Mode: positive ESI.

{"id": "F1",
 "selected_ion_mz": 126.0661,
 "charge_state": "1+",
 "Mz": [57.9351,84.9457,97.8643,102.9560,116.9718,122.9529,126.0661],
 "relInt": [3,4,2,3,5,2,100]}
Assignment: Best ion formula, uncertain: C5H8N3O+. Retention time: 3.4 min.

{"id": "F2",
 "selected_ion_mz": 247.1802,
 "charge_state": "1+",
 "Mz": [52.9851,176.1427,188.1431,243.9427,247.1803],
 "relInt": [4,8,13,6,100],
 "label": ["","C12H18N+ (C3H5NO lost)","C13H18N+ (C2H5NO lost)","","precursor"]}
Assignment: Ion C15H23N2O+, likely [M+H]+ of C15H22N2O; structure open. Estimated probability 0.86. Retention time: 3.5 min.

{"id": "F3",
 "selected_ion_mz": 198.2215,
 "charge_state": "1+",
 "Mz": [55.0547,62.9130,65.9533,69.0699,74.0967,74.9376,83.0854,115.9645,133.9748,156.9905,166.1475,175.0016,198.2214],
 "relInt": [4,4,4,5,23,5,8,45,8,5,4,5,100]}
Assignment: Best ion formula, uncertain: C13H28N+. Retention time: 3.6 min.

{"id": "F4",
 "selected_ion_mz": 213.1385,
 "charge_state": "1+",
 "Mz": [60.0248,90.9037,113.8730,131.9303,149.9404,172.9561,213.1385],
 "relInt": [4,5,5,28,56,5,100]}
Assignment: Reads as inorganic or metal-containing ion. Estimated probability 0.80. Retention time: 3.8 min.

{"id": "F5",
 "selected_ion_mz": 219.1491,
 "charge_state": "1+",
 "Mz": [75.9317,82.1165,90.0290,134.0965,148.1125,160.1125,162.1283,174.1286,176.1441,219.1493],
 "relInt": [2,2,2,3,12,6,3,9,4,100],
 "label": ["","","","C9H12N+ (C4H7NO lost)","C10H14N+ (C3H5NO lost)","C11H14N+ (C2H5NO lost)","C11H16N+ (C2H3NO lost)","","C12H18N+ (HNCO lost)","precursor"]}
Assignment: Ion C13H19N2O+, likely [M+H]+ of C13H18N2O; structure open. Estimated probability 0.82. Retention time: 3.8 min.

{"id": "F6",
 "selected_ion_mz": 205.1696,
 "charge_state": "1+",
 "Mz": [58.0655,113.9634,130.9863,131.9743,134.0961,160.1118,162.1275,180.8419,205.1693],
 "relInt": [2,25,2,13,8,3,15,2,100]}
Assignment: Best ion formula, uncertain: C13H21N2+. Another ion of the same compound would help confirm this. Retention time: 3.9 min.

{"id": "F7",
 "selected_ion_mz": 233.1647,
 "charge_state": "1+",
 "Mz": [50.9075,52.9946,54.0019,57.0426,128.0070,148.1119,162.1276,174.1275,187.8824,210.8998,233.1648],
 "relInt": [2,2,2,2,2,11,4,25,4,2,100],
 "label": ["","","","","","C10H14N+ (C4H7NO lost)","C11H16N+ (C3H5NO lost)","C12H16N+ (C2H5NO lost)","","","precursor"]}
Assignment: Ion C14H21N2O+, likely [M+H]+ of C14H20N2O; structure open. Estimated probability 0.76. Retention time: 3.9 min.

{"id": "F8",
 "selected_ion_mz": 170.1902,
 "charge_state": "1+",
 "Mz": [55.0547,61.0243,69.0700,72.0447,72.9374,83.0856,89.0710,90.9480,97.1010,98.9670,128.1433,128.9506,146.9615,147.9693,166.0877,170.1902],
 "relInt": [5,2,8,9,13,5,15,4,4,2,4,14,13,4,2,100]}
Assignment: Ion C11H24N+, likely [M+H]+ of C11H23N; structure open. Retention time: 4.2 min.

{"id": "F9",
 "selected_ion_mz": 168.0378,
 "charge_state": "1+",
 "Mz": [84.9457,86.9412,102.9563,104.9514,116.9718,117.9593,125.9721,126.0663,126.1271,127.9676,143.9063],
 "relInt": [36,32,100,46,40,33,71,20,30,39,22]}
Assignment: Reads as inorganic or metal-containing ion. Estimated probability 0.80. Retention time: 4.3 min.

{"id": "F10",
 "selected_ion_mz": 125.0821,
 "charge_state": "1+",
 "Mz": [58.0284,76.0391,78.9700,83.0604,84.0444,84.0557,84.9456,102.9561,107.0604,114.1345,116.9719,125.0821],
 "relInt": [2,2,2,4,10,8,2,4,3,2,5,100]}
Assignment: Best ion formula, uncertain: C5H9N4+. Retention time: 4.3 min.

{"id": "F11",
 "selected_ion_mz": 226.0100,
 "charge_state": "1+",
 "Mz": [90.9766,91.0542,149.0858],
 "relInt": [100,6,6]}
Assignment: Reads as inorganic or metal-containing ion. Estimated probability 0.65. Retention time: 4.5 min.

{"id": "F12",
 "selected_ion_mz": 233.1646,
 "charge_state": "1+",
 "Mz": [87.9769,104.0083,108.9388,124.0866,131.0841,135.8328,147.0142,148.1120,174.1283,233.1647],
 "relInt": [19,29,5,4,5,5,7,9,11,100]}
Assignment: Best ion formula, uncertain: C14H21N2O+. The call may need more than this one scan. Retention time: 4.6 min.

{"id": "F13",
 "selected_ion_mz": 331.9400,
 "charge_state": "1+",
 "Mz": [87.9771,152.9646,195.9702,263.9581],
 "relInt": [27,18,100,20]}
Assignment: Reads as inorganic or metal-containing ion. Estimated probability 0.80. Retention time: 4.6 min.

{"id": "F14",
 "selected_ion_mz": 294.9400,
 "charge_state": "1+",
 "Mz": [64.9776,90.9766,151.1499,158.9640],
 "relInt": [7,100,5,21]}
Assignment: Likely salt cluster ion: C4O4F6Na3+. Estimated probability 0.94. Retention time: 4.8 min.

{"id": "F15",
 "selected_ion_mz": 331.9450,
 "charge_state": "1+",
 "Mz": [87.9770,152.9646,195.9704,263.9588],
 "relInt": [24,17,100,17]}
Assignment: Reads as inorganic or metal-containing ion. Estimated probability 0.80. Retention time: 4.8 min.

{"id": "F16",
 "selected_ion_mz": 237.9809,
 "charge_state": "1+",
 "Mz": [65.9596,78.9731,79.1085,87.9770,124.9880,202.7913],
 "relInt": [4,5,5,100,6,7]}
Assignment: Reads as inorganic or metal-containing ion. Estimated probability 0.65. Retention time: 4.8 min.

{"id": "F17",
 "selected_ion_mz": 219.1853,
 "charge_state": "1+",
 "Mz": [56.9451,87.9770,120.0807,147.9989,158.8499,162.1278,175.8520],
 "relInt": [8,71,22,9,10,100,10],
 "label": ["","","C8H10N+ (C6H13N lost)","","","C11H16N+ (C3H7N lost)",""]}
Assignment: Ion C14H23N2+, likely [M+H]+ of C14H22N2; structure open. Estimated probability 0.80. Retention time: 4.8 min.

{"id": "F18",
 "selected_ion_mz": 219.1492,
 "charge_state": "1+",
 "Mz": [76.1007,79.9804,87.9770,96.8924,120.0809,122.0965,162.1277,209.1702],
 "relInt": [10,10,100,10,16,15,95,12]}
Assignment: Best ion formula, uncertain: C13H19N2O+. Another ion of the same compound would help confirm this. Some main peaks are unassigned, so the spectrum may be mixed. Retention time: 5.0 min.

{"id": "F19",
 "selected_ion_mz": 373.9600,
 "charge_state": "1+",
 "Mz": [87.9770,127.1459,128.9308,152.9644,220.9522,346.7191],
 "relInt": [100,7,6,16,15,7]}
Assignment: Reads as inorganic or metal-containing ion. Estimated probability 0.80. Retention time: 5.1 min.

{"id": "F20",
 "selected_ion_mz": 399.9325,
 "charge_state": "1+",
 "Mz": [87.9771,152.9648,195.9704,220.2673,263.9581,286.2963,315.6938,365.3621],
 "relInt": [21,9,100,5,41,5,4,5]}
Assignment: Reads as inorganic or metal-containing ion. Estimated probability 0.80. Retention time: 5.1 min.

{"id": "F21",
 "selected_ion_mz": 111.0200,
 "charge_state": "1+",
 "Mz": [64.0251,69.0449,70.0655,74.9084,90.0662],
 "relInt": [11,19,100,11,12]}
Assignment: No annotation. Retention time: 5.1 min.

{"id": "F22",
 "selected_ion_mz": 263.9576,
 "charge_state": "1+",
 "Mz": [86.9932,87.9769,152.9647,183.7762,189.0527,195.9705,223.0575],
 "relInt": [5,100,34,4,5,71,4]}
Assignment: Reads as inorganic or metal-containing ion. Estimated probability 0.80. Retention time: 5.2 min.

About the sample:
Instrument: Q Exactive
Method: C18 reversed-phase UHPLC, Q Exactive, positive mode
Run type: blank
Dataset: SEED - Rat Cecum
